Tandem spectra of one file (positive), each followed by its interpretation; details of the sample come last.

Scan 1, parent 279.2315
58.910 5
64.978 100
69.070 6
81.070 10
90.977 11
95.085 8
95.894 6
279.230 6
The ion is C18H31O2+. A better scan would help confirm this. Much of the strong signal is not assigned to this ion. tR 10.5 min.

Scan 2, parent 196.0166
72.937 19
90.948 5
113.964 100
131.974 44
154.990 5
Reads as inorganic or metal-containing ion. tR 10.5 min.

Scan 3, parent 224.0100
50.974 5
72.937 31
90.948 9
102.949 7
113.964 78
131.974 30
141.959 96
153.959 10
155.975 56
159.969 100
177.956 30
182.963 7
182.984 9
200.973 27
Reads as inorganic or metal-containing ion. tR 10.5 min.

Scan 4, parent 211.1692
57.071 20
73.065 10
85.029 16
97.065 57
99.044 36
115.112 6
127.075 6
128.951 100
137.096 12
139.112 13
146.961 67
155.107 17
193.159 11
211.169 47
C13H23O2+; most likely C13H22O2 as [M+H]+. No structure assigned. tR 10.5 min.
Annotated peaks: m/z 211.169 C13H23O2+ (precursor) | m/z 193.159 C13H21O+ loss of H2O | m/z 155.107 C9H15O2+ loss of C4H8 | m/z 139.112 C9H15O+ loss of C4H8O | m/z 137.096 C9H13O+ loss of C4H10O | m/z 127.075 C7H11O2+ loss of C6H12 | m/z 115.112 C7H15O+ loss of C6H8O | m/z 99.044 C5H7O2+ | m/z 97.065 C6H9O+ | m/z 85.029 C4H5O2+ | m/z 73.065 C4H9O+ | m/z 57.071 C4H9+

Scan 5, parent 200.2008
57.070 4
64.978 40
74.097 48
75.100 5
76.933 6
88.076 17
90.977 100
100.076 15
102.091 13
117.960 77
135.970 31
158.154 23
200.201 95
C12H26NO+; most likely C12H25NO as [M+H]+. No structure assigned. Much of the strong signal is not assigned to this ion. tR 10.5 min.

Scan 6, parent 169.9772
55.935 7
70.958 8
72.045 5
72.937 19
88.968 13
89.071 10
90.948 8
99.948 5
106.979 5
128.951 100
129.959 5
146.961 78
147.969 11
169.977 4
Reads as inorganic or metal-containing ion. tR 10.5 min.

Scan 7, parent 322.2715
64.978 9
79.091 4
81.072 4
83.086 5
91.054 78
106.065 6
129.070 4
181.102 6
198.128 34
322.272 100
Unassigned. tR 10.5 min.

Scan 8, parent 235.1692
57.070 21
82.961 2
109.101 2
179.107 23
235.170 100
[M+H]+ of C15H22O2; a weak lead is 3,5-Ditert-butyl-4-hydroxybenzaldehyde, CC(C)(C)c1cc(C=O)cc(C(C)(C)C)c1O or something close to it. tR 10.5 min.
Ranked candidates for C15H22O2 [M+H]+: 3,5-Ditert-butyl-4-hydroxybenzaldehyde, CC(C)(C)c1cc(C=O)cc(C(C)(C)C)c1O, p=0.49 | 3,5-Di-tert-butylsalicylaldehyde, CC(C)(C)c1cc(C=O)c(O)c(C(C)(C)C)c1, p=0.07 | 2-methylpropyl 4-tert-butylbenzoate, CC(C)COC(=O)c1ccc(C(C)(C)C)cc1, p=0.03 | none of these, p=0.41
Annotated peaks: m/z 235.170 C15H23O2+ (precursor) | m/z 179.107 C11H15O2+ loss of C4H8 | m/z 109.101 C8H13+ | m/z 57.070 C4H9+

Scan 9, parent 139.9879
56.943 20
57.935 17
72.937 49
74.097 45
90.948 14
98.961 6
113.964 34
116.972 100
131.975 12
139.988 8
Reads as inorganic or metal-containing ion. tR 10.6 min.

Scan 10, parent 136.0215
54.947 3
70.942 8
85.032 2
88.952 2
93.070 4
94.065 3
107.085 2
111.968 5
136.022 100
Unknown. tR 10.6 min.

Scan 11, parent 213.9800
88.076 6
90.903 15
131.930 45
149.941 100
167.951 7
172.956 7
Reads as inorganic or metal-containing ion. tR 10.6 min.

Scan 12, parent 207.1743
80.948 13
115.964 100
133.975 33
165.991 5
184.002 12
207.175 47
Tentative composition C14H23O+. The call may need more than this one scan. Much of the strong signal is not assigned to this ion. tR 10.6 min.

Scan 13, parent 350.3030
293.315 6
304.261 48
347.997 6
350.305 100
Tentative composition C20H41NNaO2+. tR 10.6 min.
Ranked candidates for C20H41NO2 [M+Na]+: N,N-Dimethylsphingosine, CCCCCCCCCCCCCC=CC(O)C(CO)N(C)C, p=0.10 | NAE 18:0, CCCCCCCCCCCCCCCCCC(=O)NCCO, p=0.03 | none of these, p=0.87
Annotated peaks: m/z 350.305 C20H41NNaO2+ (precursor) | m/z 304.261 C18H35NNaO+ loss of C2H6O

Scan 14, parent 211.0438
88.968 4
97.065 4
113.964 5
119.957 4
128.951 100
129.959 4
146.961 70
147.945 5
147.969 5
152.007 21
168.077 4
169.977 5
Reads as inorganic or metal-containing ion. tR 10.6 min.

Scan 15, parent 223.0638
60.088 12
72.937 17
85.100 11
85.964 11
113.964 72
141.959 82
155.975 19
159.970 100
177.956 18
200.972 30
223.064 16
Reads as inorganic or metal-containing ion. tR 10.7 min.

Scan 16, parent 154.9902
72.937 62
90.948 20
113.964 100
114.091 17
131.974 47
Reads as inorganic or metal-containing ion. tR 10.7 min.

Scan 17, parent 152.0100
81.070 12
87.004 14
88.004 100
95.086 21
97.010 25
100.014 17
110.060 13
No annotation. tR 10.7 min.

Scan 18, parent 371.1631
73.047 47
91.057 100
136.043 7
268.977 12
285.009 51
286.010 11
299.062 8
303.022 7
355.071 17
Reads as siloxane background ion. tR 10.7 min.

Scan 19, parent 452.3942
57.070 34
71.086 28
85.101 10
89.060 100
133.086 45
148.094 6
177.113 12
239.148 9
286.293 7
[M+NH4]+ of C24H50O6; a weak lead is CCCCCCCCCCCCCCOCCOCCOCCOCCOCCO or something close to it. Class: Organooxygen compounds. tR 10.8 min.
Ranked candidates for C24H50O6 [M+NH4]+: CCCCCCCCCCCCCCOCCOCCOCCOCCOCCO, p=0.35 | none of these, p=0.65
Annotated peaks: m/z 239.148 C10H23O6+ | m/z 85.101 C6H13+ | m/z 71.086 C5H11+ | m/z 57.070 C4H9+

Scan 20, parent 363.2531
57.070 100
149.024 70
[M+H]+ of C22H34O4; a weak lead is Diheptyl phthalate, CCCCCCCOC(=O)c1ccccc1C(=O)OCCCCCCC or something close to it. Class: Benzene and substituted derivatives. tR 10.8 min.
Ranked candidates for C22H34O4 [M+H]+: Diisoheptyl phthalate, CC(C)CCCCOC(=O)c1ccccc1C(=O)OCCCCC(C)C, p=0.30 | Diheptyl phthalate, CCCCCCCOC(=O)c1ccccc1C(=O)OCCCCCCC, p=0.20 | bis(4-methylhexyl) benzene-1,2-dicarboxylate, CCC(C)CCCOC(=O)c1ccccc1C(=O)OCCCC(C)CC, p=0.03 | none of these, p=0.47
Annotated peaks: m/z 149.024 C8H5O3+ | m/z 57.070 C4H9+

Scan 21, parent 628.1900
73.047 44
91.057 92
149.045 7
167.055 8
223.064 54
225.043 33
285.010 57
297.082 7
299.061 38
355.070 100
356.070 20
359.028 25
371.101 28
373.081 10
Reads as siloxane background ion. tR 10.9 min.

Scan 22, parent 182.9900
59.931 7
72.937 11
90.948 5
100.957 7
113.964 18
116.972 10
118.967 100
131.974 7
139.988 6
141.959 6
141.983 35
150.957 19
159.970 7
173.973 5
Reads as inorganic or metal-containing ion. tR 10.9 min.

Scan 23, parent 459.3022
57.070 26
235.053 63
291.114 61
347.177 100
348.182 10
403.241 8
C28H44O3P+; most likely C28H43O3P as [M+H]+. No structure assigned. Class: Benzene and substituted derivatives. tR 11.0 min.
Ranked candidates for C28H43O3P [M+H]+: bis(2,4-ditert-butylphenyl) hydrogen phosphite, CC(C)(C)c1ccc(OP(O)Oc2ccc(C(C)(C)C)cc2C(C)(C)C)c(C(C)(C)C)c1, p=0.31 | bis(3,5-ditert-butylphenyl) hydrogen phosphite, CC(C)(C)c1cc(OP(O)Oc2cc(C(C)(C)C)cc(C(C)(C)C)c2)cc(C(C)(C)C)c1, p=0.03 | bis(3,4-ditert-butylphenyl) hydrogen phosphite, CC(C)(C)c1ccc(OP(O)Oc2ccc(C(C)(C)C)c(C(C)(C)C)c2)cc1C(C)(C)C, p=0.03 | none of these, p=0.63
Annotated peaks: m/z 403.241 C24H36O3P+ loss of C4H8 | m/z 347.177 C20H28O3P+ | m/z 291.114 C16H20O3P+ | m/z 235.053 C12H12O3P+ | m/z 57.070 C4H9+

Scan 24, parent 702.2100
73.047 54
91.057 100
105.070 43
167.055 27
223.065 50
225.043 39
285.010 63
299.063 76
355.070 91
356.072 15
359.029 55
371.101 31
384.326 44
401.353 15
Reads as siloxane background ion. tR 11.0 min.

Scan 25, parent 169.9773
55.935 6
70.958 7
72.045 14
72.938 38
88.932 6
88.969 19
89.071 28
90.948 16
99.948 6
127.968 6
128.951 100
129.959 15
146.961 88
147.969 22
Reads as inorganic or metal-containing ion. tR 11.0 min.

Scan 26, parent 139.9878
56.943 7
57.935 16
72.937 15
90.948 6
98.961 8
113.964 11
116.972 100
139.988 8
Reads as inorganic or metal-containing ion. tR 11.1 min.

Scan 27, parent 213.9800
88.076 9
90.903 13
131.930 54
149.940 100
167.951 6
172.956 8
Reads as inorganic or metal-containing ion. tR 11.1 min.

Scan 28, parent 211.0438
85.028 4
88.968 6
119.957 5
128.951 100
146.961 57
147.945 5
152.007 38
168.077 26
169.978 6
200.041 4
Reads as inorganic or metal-containing ion. tR 11.1 min.

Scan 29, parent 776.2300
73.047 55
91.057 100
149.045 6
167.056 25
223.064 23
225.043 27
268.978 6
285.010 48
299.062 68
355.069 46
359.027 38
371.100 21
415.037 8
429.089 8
Reads as siloxane background ion. tR 11.2 min.

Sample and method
Acquired on: Q Exactive
Study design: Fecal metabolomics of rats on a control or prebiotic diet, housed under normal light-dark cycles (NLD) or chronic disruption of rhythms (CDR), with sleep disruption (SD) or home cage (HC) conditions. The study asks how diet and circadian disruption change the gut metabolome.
Sample: run type: blank
Study: ONR Primary - Rat - fecal
Repository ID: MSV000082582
